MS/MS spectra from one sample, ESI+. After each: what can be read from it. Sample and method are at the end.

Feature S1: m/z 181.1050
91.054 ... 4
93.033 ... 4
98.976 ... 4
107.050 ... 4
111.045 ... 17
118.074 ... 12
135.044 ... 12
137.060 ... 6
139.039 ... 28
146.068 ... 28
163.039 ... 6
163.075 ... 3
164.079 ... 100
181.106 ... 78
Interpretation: Neutral losses: NH3 to 164.079, H2O + NH3 to 146.068. Formula: undetermined. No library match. CE 27.5.

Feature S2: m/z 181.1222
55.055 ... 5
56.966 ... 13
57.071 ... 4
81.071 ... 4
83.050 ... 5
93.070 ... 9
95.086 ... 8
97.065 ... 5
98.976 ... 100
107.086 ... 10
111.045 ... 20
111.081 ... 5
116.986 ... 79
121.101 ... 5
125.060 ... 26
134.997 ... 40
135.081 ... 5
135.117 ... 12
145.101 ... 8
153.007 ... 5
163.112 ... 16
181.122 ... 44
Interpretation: Ion C11H17O2+, likely [M+H]+ of C11H16O2; structure open. Some main peaks are unassigned, so the spectrum may be mixed. CE 27.5.

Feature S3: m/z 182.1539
58.030 ... 15 (C2H4NO+ (loss of C9H16))
67.055 ... 6 (C5H7+ (loss of C6H13NO))
69.071 ... 38 (C5H9+ (loss of C6H11NO))
81.071 ... 8 (C6H9+ (loss of C5H11NO))
84.081 ... 6 (C5H10N+ (loss of C6H10O))
93.070 ... 3 (C7H9+ (loss of C4H11NO))
98.976 ... 13
99.979 ... 5
100.076 ... 3 (C5H10NO+ (loss of C6H10))
105.070 ... 8 (C8H9+ (loss of C3H11NO))
107.086 ... 8 (C8H11+ (loss of C3H9NO))
109.102 ... 29 (C8H13+ (loss of C3H7NO))
114.092 ... 10 (C6H12NO+ (loss of C5H8))
116.986 ... 10
123.117 ... 6 (C9H15+ (loss of C2H5NO))
126.091 ... 10 (C7H12NO+ (loss of C4H8))
133.101 ... 21 (C10H13+ (loss of CH7NO))
135.117 ... 10 (C10H15+ (loss of CH5NO))
138.128 ... 7 (C9H16N+ (loss of C2H4O))
151.112 ... 9 (C10H15O+ (loss of CH5N))
153.127 ... 13 (C10H17O+ (loss of CH3N))
182.154 ... 100 (precursor)
Interpretation: Ion C11H20NO+, likely [M+H]+ of C11H19NO; structure open. Estimated probability 0.83. CE 27.5.

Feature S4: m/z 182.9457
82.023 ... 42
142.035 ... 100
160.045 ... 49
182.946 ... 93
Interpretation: Ion formula probably C5HClNaO4+. Some main peaks are unassigned, so the spectrum may be mixed. CE 27.5.

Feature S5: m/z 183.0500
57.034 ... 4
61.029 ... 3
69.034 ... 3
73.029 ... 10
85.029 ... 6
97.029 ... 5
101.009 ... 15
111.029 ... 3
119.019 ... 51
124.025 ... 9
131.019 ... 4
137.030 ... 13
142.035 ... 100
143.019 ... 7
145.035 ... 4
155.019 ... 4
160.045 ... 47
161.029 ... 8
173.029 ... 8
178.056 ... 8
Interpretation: Fragments with one fitting formula: 85.029 C4H5O2+. Formula: undetermined. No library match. CE 27.5.

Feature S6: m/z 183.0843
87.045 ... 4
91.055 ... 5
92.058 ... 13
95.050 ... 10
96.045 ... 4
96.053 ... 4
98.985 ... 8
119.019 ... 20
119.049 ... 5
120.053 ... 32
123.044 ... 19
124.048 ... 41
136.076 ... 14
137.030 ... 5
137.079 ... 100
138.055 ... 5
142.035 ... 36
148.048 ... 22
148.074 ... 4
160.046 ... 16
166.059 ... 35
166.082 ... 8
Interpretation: Neutral losses: NH3 to 166.059, H2O + NH3 to 148.048, CH2O2 to 137.079. Fragments with one fitting formula: 95.050 C6H7O+. Formula: undetermined. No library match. CE 27.5.

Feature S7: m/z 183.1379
57.071 ... 21 (C4H9+ (loss of C7H10O2))
67.055 ... 17 (C5H7+ (loss of C6H12O2))
69.071 ... 23 (C5H9+ (loss of C6H10O2))
71.050 ... 14 (C4H7O+ (loss of C7H12O))
81.071 ... 56 (C6H9+ (loss of C5H10O2))
85.066 ... 19 (C5H9O+ (loss of C6H10O))
95.050 ... 28 (C6H7O+ (loss of C5H12O))
95.086 ... 83 (C7H11+ (loss of C4H8O2))
98.985 ... 45
105.034 ... 20
109.065 ... 21 (C7H9O+ (loss of C4H10O))
109.102 ... 32 (C8H13+ (loss of C3H6O2))
113.060 ... 20 (C6H9O2+ (loss of C5H10))
118.968 ... 28
123.044 ... 14
123.081 ... 39 (C8H11O+ (loss of C3H8O))
123.117 ... 15 (C9H15+ (loss of C2H4O2))
137.133 ... 100 (C10H17+ (loss of CH2O2))
155.085 ... 12
165.128 ... 59 (C11H17O+ (loss of H2O))
168.094 ... 12
183.138 ... 64 (precursor)
Interpretation: Ion C11H19O2+, likely [M+H]+ of C11H18O2; structure open. Estimated probability 0.77. CE 27.5.

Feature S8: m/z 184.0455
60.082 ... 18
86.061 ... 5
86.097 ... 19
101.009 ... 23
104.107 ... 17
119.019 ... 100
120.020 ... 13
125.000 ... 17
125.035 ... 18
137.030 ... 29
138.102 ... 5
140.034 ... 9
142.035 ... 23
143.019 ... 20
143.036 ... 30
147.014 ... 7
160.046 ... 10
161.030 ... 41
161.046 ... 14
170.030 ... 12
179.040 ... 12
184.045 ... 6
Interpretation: Neutral losses: C2H2O to 142.035. Formula: undetermined. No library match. CE 27.5.

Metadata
Species named by the depositors: Coptis chinensis
MS platform: Q Exactive
Dataset: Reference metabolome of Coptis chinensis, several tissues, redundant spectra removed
